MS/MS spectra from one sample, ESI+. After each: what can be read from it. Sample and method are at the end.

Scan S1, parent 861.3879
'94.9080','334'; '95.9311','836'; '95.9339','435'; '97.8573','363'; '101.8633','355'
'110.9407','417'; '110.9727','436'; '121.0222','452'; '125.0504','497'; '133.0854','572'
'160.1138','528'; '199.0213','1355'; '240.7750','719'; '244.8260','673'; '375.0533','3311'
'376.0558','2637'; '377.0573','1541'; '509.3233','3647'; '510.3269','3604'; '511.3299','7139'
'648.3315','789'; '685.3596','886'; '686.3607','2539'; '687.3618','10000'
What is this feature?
Ion C42H62NaO17+, likely [M+Na]+ of C42H62O17; structure open. RT 7.1 min.

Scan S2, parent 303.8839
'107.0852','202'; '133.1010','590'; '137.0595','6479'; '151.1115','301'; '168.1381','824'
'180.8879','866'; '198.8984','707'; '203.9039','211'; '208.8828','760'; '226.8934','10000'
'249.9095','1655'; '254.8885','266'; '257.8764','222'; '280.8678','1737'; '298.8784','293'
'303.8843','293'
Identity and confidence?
Reads as inorganic or metal-containing ion. This scan alone may not settle the call. RT 7.1 min.

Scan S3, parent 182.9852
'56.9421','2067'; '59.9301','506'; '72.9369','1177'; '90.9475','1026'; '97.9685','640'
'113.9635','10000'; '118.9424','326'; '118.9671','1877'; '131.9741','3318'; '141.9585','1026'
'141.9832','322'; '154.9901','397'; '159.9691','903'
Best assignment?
Reads as inorganic or metal-containing ion. RT 7.1 min.

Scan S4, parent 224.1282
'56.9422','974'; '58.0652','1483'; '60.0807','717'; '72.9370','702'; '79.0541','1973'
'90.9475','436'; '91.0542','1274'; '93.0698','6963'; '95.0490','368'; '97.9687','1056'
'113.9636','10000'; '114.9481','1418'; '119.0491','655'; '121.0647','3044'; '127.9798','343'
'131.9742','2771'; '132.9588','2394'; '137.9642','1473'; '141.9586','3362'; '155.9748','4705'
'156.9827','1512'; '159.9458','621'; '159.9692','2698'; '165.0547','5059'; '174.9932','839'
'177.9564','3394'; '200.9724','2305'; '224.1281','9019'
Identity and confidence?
Best ion formula, uncertain: C12H18NO3+. Much of the strong signal is not assigned to this ion. RT 7.1 min.

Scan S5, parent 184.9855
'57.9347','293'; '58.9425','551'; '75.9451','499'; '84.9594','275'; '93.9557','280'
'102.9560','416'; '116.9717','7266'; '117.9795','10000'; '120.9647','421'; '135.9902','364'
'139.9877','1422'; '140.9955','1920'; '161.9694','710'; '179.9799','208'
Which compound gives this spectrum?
Reads as inorganic or metal-containing ion. RT 7.2 min.

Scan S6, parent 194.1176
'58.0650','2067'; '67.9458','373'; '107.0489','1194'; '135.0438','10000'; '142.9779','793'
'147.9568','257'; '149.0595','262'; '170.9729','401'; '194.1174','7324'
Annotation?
Ion C11H16NO2+, likely [M]+ of C11H16NO2; structure open. RT 7.2 min.
Peak formulas, by exact mass: 58.0650 C3H8N+ | 107.0489 C7H7O+ loss of C4H9NO | 135.0438 C8H7O2+ loss of C3H9N | 194.1174 C11H16NO2+ (precursor)
Chance of each structure for C11H16NO2 [M]+: 57% (4-carboxyphenyl)methyl-trimethylazanium, C[N+](C)(C)Cc1ccc(C(=O)O)cc1 | 6% (3-carboxyphenyl)methyl-trimethylazanium, C[N+](C)(C)Cc1cccc(C(=O)O)c1 | 37% something else

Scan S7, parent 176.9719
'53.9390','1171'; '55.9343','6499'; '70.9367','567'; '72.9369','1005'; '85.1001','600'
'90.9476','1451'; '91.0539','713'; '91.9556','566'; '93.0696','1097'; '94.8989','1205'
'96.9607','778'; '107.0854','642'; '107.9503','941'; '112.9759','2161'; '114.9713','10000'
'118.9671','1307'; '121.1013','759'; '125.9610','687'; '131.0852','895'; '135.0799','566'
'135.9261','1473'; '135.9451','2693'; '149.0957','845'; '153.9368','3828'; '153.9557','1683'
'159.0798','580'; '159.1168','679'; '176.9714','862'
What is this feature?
Reads as inorganic or metal-containing ion. RT 7.2 min.

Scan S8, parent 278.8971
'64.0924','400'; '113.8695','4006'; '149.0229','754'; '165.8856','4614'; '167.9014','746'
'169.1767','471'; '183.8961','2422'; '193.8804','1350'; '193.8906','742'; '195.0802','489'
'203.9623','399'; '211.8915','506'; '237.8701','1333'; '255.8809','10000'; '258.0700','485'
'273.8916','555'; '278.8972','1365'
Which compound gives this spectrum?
Reads as inorganic or metal-containing ion. RT 7.2 min.

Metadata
Instrument: Orbitrap Fusion Lumos
Method: positive mode, MS2, Orbitrap Fusion Lumos
Run type: pooled QC
Study: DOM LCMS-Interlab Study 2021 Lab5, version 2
